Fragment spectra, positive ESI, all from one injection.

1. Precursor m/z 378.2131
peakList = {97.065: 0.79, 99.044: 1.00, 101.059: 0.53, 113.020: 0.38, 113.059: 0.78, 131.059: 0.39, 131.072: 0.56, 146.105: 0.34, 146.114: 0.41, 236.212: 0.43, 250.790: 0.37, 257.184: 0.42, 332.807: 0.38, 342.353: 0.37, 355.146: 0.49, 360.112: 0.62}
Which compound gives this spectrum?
Ion formula probably C17H32NO8+. This spectrum alone may not be enough to confirm it. RT = 248 s

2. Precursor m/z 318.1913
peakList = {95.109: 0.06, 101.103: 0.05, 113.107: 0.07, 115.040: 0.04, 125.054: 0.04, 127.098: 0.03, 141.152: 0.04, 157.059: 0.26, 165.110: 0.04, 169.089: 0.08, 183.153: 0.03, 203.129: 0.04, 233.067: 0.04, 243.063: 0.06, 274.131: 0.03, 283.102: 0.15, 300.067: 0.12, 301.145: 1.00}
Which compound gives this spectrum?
The ion is C15H28NO6+. This scan alone may not settle the call. Some main peaks are unassigned, so the spectrum may be mixed. RT = 251 s

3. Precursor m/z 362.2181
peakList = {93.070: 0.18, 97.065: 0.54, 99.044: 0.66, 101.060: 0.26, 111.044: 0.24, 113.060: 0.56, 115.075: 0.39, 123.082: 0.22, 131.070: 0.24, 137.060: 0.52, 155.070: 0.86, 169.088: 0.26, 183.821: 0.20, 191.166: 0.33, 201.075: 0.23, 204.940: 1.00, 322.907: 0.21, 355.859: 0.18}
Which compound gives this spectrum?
Ion formula probably C17H32NO7+. This spectrum alone may not be enough to confirm it. RT = 255 s.
Peak assignments: 93.070 C7H9+ | 97.065 C6H9O+ | 99.044 C5H7O2+ | 101.060 C5H9O2+ | 111.044 C6H7O2+ | 113.060 C6H9O2+ | 115.075 C6H11O2+ | 123.082 C8H11O+ | 131.070 C6H11O3+ | 137.060 C8H9O2+ | 155.070 C8H11O3+ | 191.166 C10H23O3+ loss of C7H9NO4 | 201.075 C9H13O5+ loss of C8H19NO2

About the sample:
MS platform: LTQ Velos ETD
Run type: blank
Method: LC-MS/MS lipidomics, positive mode
Study: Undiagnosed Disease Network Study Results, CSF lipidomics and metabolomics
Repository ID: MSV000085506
